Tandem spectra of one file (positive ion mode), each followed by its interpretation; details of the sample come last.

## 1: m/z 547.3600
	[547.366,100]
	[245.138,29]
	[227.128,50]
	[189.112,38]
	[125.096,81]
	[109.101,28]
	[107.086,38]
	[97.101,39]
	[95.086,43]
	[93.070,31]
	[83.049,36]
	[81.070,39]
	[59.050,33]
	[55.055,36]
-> Low-mass fragments fit 109.101 C8H13+, 107.086 C8H11+, 97.101 C7H13+, 95.086 C7H11+, 93.070 C7H9+, 81.070 C6H9+, 59.050 C3H7O+, 55.055 C4H7+. Formula candidates: C32H51O7+ (score 0.19, explains 100%); C27H51N2O9+ (score 0.10, explains 100%). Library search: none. RT 3.6 min.

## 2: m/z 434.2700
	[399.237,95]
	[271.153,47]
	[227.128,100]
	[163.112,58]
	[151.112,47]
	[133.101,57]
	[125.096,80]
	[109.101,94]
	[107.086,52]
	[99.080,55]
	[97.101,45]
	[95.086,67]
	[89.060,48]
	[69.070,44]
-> Low-mass fragments fit 133.101 C10H13+, 109.101 C8H13+, 107.086 C8H11+, 97.101 C7H13+, 95.086 C7H11+, 89.060 C4H9O2+, 69.070 C5H9+. Possible markers: 89.060 (polyethylene glycol unit). Formula: undetermined. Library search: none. RT 3.6 min.

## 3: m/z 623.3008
	[623.302,100] C30H48NaO12+ precursor
	[437.214,20] C21H34NaO8+ (loss of C9H14O4)
	[435.198,27] C21H32NaO8+ (loss of C9H16O4)
	[245.137,15]
	[227.128,51] C12H19O4+
	[211.094,29] C9H16NaO4+
	[209.078,91] C9H14NaO4+
	[189.112,26] C9H17O4+
	[125.096,40]
	[123.080,19]
	[107.086,16] C8H11+
	[97.101,24] C7H13+
	[95.086,17] C7H11+
	[81.070,15] C6H9+
-> Best ion formula, uncertain: C30H48NaO12+. RT 3.6 min.

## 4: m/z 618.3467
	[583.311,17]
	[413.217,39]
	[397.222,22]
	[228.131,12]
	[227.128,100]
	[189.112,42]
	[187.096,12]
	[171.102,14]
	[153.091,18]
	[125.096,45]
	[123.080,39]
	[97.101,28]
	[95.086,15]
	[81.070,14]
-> Losses from the precursor: H2O + NH3 to 583.311. Low-mass fragments fit 97.101 C7H13+, 95.086 C7H11+, 81.070 C6H9+. Formula candidates: C30H52NO12+ (score 0.24, explains 93%). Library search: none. RT 3.6 min.

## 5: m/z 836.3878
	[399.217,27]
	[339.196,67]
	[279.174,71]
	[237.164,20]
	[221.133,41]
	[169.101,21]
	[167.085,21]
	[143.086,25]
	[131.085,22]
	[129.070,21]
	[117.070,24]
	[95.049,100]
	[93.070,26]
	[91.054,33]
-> Low-mass fragments fit 169.101 C13H13+, 143.086 C11H11+, 131.085 C10H11+, 129.070 C10H9+, 117.070 C9H9+, 93.070 C7H9+, 91.054 C7H7+. Possible markers: 91.054 (benzyl or tropylium). Formula: undetermined. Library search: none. RT 3.6 min.

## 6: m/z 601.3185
	[413.217,25] C21H33O8+ (loss of C9H16O4)
	[227.128,100] C12H19O4+
	[189.112,39] C9H17O4+
	[153.091,22] C9H13O2+
	[125.096,64]
	[123.080,49]
	[107.086,27] C8H11+
	[99.044,18] C5H7O2+
	[97.101,32] C7H13+
	[95.086,28] C7H11+
	[93.070,19] C7H9+
	[83.086,22] C6H11+
	[81.070,26] C6H9+
	[59.050,17] C3H7O+
-> Likely formula C30H48O12 ([M+H]+, ion C30H49O12+). A better scan would help confirm this. RT 3.6 min.

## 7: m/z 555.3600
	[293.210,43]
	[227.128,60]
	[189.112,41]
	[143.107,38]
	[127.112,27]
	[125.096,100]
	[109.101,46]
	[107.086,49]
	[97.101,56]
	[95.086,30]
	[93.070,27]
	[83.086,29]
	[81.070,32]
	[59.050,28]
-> Low-mass fragments fit 109.101 C8H13+, 107.086 C8H11+, 97.101 C7H13+, 95.086 C7H11+, 93.070 C7H9+, 83.086 C6H11+, 81.070 C6H9+, 59.050 C3H7O+. Formula: undetermined. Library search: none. RT 3.6 min.

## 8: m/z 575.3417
	[415.233,18] C21H35O8+ (loss of C8H16O3)
	[387.238,33] C20H35O7+ (loss of C9H16O4)
	[369.227,26] C20H33O6+
	[245.138,22] C12H21O5+
	[227.128,83] C12H19O4+
	[189.112,77] C9H17O4+
	[171.102,24] C9H15O3+
	[153.091,16] C9H13O2+
	[125.096,100]
	[107.086,21] C8H11+
	[97.101,68] C7H13+
	[83.086,23] C6H11+
	[67.055,13] C5H7+
	[55.055,19] C4H7+
-> Best ion formula, uncertain: C29H51O11+. RT 3.6 min.

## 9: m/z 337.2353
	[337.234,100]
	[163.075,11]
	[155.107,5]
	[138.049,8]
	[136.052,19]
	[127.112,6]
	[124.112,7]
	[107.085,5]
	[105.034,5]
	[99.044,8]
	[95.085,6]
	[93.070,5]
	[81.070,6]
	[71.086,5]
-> Low-mass fragments fit 124.112 C8H14N+, 107.085 C8H11+, 95.085 C7H11+, 93.070 C7H9+, 81.070 C6H9+, 71.086 C5H11+. Formula: undetermined. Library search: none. RT 3.6 min.

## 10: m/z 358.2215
	[179.070,87] C10H11O3+ (loss of C8H21NO3)
	[163.075,77] C10H11O2+ (loss of C8H21NO4)
	[149.060,60] C9H9O2+
	[147.044,100] C9H7O2+
	[125.096,78]
	[123.080,97]
	[121.028,54] C7H5O2+
	[109.101,72] C8H13+
	[107.086,60] C8H11+
	[105.034,55] C7H5O+
	[95.086,95] C7H11+
	[93.070,53] C7H9+
	[81.070,62] C6H9+
	[59.050,74] C3H7O+
-> Best ion formula, uncertain: C18H32NO6+. RT 3.6 min.

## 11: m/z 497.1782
	[497.178,100] C25H30NaO9+ precursor
	[381.095,13] C19H18NaO7+ (loss of C6H12O2)
	[283.175,14]
	[277.068,12] C12H14NaO6+
	[233.079,36] C11H14NaO4+
	[133.086,23] C6H13O3+
	[129.052,16] C4H10NaO3+
	[125.096,11]
	[107.086,11] C8H11+
	[99.044,13] C5H7O2+
	[97.101,12] C7H13+
	[95.086,13] C7H11+
	[89.060,34] C4H9O2+
	[69.070,13] C5H9+
-> Likely formula C25H30O9 ([M+Na]+, ion C25H30NaO9+). A better scan would help confirm this. RT 3.6 min.

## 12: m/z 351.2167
	[351.215,100] C20H31O5+ precursor
	[333.205,7] C20H29O4+ (loss of H2O)
	[316.221,11]
	[315.217,40]
	[189.112,20] C9H17O4+ (loss of C11H14O)
	[173.118,12] C9H17O3+ (loss of C11H14O2)
	[143.107,7] C8H15O2+
	[125.096,28]
	[107.086,11] C8H11+
	[99.080,37] C6H11O+
	[99.044,8] C5H7O2+
	[97.101,16] C7H13+
	[81.070,7] C6H9+
	[71.086,27] C5H11+
-> The ion is C20H31O5+. A better scan would help confirm this. RT 3.6 min.

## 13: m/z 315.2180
	[279.232,16]
	[279.196,21] C17H27O3+ (loss of 2 H2O)
	[189.112,16] C9H17O4+ (loss of C8H14O)
	[149.060,100] C9H9O2+ (loss of C8H22O3)
	[125.096,28]
	[109.101,21] C8H13+
	[107.086,13] C8H11+
	[105.034,16] C7H5O+
	[99.080,32] C6H11O+
	[97.101,21] C7H13+
	[95.086,31] C7H11+
	[81.070,24] C6H9+
	[71.086,27] C5H11+
	[67.055,19] C5H7+
-> Likely formula C17H30O5 ([M+H]+, ion C17H31O5+). RT 3.6 min.

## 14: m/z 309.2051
	[309.205,100] C18H29O4+ precursor
	[292.198,21]
	[291.195,98] C18H27O3+ (loss of H2O)
	[193.122,53] C12H17O2+ (loss of C6H12O2)
	[123.081,26]
	[119.086,17] C9H11+ (loss of C9H18O4)
	[109.101,19] C8H13+
	[107.086,20] C8H11+
	[99.080,21] C6H11O+
	[95.086,35] C7H11+
	[93.070,22] C7H9+
	[81.070,26] C6H9+
	[71.086,25] C5H11+
	[67.055,19] C5H7+
-> Tentatively the lipid FA 18:4;O2 (C18H28O4, [M+H]+). RT 3.6 min.

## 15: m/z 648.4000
	[369.228,19] C20H33O6+
	[283.154,17] C15H23O5+
	[245.138,19] C12H21O5+
	[233.076,27]
	[227.128,100] C12H19O4+
	[191.107,27] C12H15O2+
	[189.112,38] C9H17O4+
	[181.122,25] C11H17O2+
	[163.112,24] C11H15O+
	[125.096,56]
	[109.101,17] C8H13+
	[107.086,23] C8H11+
	[97.101,37] C7H13+
	[81.070,16] C6H9+
-> Likely formula C32H54O12 ([M+NH4]+, ion C32H58NO12+). A better scan would help confirm this. RT 3.6 min.

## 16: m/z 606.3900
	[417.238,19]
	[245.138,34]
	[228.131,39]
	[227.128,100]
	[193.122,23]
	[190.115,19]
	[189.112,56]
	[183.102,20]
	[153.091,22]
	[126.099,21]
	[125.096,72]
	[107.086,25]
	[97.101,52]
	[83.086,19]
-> Low-mass fragments fit 107.086 C8H11+, 97.101 C7H13+, 83.086 C6H11+. Formula: undetermined. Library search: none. RT 3.6 min.

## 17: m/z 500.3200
	[295.190,66] C17H27O4+
	[277.179,45] C17H25O3+
	[195.102,100] C11H15O3+
	[183.102,64] C10H15O3+
	[167.107,58] C10H15O2+
	[153.091,32] C9H13O2+
	[151.112,36] C10H15O+
	[149.096,30] C10H13O+
	[133.101,25] C10H13+
	[125.096,46]
	[109.101,23] C8H13+
	[107.086,26] C8H11+
	[95.086,26] C7H11+
	[89.060,25] C4H9O2+
-> Likely formula C26H42O8 ([M+NH4]+, ion C26H46NO8+). A better scan would help confirm this. RT 3.6 min.

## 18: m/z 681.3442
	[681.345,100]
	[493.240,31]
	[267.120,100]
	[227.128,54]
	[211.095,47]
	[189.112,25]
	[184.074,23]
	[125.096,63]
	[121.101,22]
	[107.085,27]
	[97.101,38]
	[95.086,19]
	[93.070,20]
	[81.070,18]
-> Low-mass fragments fit 107.085 C8H11+, 97.101 C7H13+, 95.086 C7H11+, 93.070 C7H9+, 81.070 C6H9+. Formula candidates: C33H54NaO13+ (score 0.11, explains 100%). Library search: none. RT 3.6 min.

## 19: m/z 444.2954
	[211.133,59] C12H19O3+
	[193.122,54] C12H17O2+
	[175.112,42] C12H15O+
	[133.101,62] C10H13+
	[125.096,76]
	[123.080,38]
	[121.101,39]
	[109.101,54] C8H13+
	[107.086,64] C8H11+
	[99.044,100] C5H7O2+
	[95.086,63] C7H11+
	[93.070,54] C7H9+
	[85.065,39] C5H9O+
	[81.070,51] C6H9+
-> Likely formula C23H38O7 ([M+NH4]+, ion C23H42NO7+). RT 3.7 min.

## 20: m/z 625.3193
	[625.319,100] C30H50NaO12+ precursor
	[438.218,11]
	[437.215,53]
	[228.132,6]
	[227.128,39] C12H19O4+
	[212.098,5]
	[211.094,74] C9H16NaO4+
	[189.112,15] C9H17O4+
	[171.101,7] C9H15O3+
	[125.096,35]
	[107.086,10] C8H11+
	[97.101,22] C7H13+
	[83.086,6] C6H11+
	[81.070,4] C6H9+
-> Best ion formula, uncertain: C30H50NaO12+. RT 3.7 min.

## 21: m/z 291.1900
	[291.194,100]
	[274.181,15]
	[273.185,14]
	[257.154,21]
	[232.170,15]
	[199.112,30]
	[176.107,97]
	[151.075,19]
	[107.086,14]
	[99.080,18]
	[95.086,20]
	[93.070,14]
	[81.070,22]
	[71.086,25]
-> Low-mass fragments fit 107.086 C8H11+, 95.086 C7H11+, 93.070 C7H9+, 81.070 C6H9+, 71.086 C5H11+. Formula: undetermined. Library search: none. RT 3.7 min.

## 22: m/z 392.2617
	[357.228,66] C19H33O6+ (loss of H2O + NH3)
	[245.138,41] C12H21O5+ (loss of C7H17NO2)
	[227.128,48]
	[201.148,100] C11H21O3+ (loss of C8H17NO4)
	[189.112,31] C9H17O4+
	[187.133,81] C10H19O3+
	[149.023,39] C8H5O3+
	[127.112,30] C8H15O+
	[125.096,60]
	[113.096,33] C7H13O+
	[97.101,39] C7H13+
	[95.086,31] C7H11+
	[83.086,35] C6H11+
	[57.070,36] C4H9+
-> Best ion formula, uncertain: C19H38NO7+. RT 3.7 min.

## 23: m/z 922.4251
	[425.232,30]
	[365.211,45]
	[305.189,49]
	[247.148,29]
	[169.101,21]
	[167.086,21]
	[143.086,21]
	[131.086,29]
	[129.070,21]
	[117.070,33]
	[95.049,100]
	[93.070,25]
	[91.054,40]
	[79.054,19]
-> Low-mass fragments fit 169.101 C13H13+, 143.086 C11H11+, 131.086 C10H11+, 129.070 C10H9+, 117.070 C9H9+, 93.070 C7H9+, 91.054 C7H7+, 79.054 C6H7+. Possible markers: 91.054 (benzyl or tropylium). Formula: undetermined. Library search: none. RT 3.7 min.

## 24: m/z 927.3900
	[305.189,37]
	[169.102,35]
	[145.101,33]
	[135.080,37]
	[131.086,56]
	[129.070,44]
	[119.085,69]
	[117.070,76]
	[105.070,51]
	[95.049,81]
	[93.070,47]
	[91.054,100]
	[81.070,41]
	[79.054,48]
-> Low-mass fragments fit 169.102 C13H13+, 145.101 C11H13+, 131.086 C10H11+, 129.070 C10H9+, 119.085 C9H11+, 117.070 C9H9+, 105.070 C8H9+, 93.070 C7H9+, 91.054 C7H7+, 81.070 C6H9+, 79.054 C6H7+. Possible markers: 91.054 (benzyl or tropylium). Formula: undetermined. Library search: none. RT 3.7 min.

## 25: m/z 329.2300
	[295.225,47]
	[293.211,62] C18H29O3+ (loss of 2 H2O)
	[277.216,80]
	[123.117,48] C9H15+
	[121.101,51]
	[109.101,66] C8H13+
	[107.086,53] C8H11+
	[99.044,100] C5H7O2+
	[95.086,91] C7H11+
	[93.070,90] C7H9+
	[83.086,61] C6H11+
	[81.070,92] C6H9+
	[67.055,63] C5H7+
	[57.070,57] C4H9+
-> Likely formula C18H32O5 ([M+H]+, ion C18H33O5+). RT 3.7 min.

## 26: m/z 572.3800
	[275.200,47] C18H27O2+
	[245.138,45] C12H21O5+
	[227.128,94] C12H19O4+
	[189.112,52] C9H17O4+
	[143.107,38] C8H15O2+
	[125.096,100]
	[109.101,38] C8H13+
	[107.086,53] C8H11+
	[97.101,53] C7H13+
	[95.086,43] C7H11+
	[93.070,39] C7H9+
	[83.086,33] C6H11+
	[81.070,41] C6H9+
	[59.050,57] C3H7O+
-> Likely formula C30H50O9 ([M+NH4]+, ion C30H54NO9+). A better scan would help confirm this. RT 3.7 min.

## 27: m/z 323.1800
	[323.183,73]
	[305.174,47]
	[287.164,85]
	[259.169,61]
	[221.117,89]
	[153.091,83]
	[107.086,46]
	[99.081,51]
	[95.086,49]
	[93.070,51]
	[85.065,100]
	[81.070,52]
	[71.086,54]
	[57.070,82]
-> Low-mass fragments fit 107.086 C8H11+, 95.086 C7H11+, 93.070 C7H9+, 81.070 C6H9+, 71.086 C5H11+, 57.070 C4H9+. Formula: undetermined. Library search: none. RT 3.7 min.

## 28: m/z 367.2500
	[367.248,26] C21H35O5+ precursor
	[293.210,49] C18H29O3+ (loss of C3H6O2)
	[276.204,21]
	[275.200,100] C18H27O2+ (loss of C3H8O3)
	[180.990,26]
	[177.127,27] C12H17O+ (loss of C9H18O4)
	[163.112,23] C11H15O+
	[151.112,42] C10H15O+
	[125.096,18]
	[99.080,21] C6H11O+
	[95.086,23] C7H11+
	[95.049,24] C6H7O+
	[81.070,23] C6H9+
	[71.086,28] C5H11+
-> Likely formula C21H34O5 ([M+H]+, ion C21H35O5+). RT 3.7 min.

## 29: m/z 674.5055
	[233.174,5] C12H25O4+
	[227.128,17] C12H19O4+
	[189.112,8] C9H17O4+
	[175.133,13] C9H19O3+
	[133.086,6] C6H13O3+
	[125.096,11]
	[117.091,37] C6H13O2+
	[115.075,5] C6H11O2+
	[97.101,9] C7H13+
	[89.060,11] C4H9O2+ (piece *COC(C)CO)
	[83.086,5] C6H11+
	[69.070,5] C5H9+
	[59.050,100] C3H7O+
	[57.034,7] C3H5O+
-> [M+NH4]+ of C33H68O12, probably PPG (11), CC(O)COC(C)COC(C)COC(C)COC(C)COC(C)COC(C)COC(C)COC(C)COC(C)COC(C)CO. Class: Organooxygen compounds. RT 3.7 min.
Chance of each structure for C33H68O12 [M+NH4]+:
- 0.88 PPG (11), CC(O)COC(C)COC(C)COC(C)COC(C)COC(C)COC(C)COC(C)COC(C)COC(C)COC(C)CO
- 0.12 something else

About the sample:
Organism: Homo sapiens
Instrument: Q Exactive
Material: arm skin swab
Time: day 2
Extract: ethanol-water (9:1)
Method: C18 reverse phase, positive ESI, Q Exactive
